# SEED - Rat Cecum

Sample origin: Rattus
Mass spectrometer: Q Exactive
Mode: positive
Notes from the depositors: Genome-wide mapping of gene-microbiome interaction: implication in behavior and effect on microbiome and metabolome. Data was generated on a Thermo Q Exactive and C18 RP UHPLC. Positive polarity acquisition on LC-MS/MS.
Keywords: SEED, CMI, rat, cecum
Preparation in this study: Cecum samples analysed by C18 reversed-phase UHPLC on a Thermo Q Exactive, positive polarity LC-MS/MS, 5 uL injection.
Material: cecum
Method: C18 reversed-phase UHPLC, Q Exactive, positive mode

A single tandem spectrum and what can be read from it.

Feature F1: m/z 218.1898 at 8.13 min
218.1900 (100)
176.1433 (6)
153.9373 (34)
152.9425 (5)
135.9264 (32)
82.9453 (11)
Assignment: Reads as inorganic or metal-containing ion. This scan alone may not settle the call. Confidence 0.78.
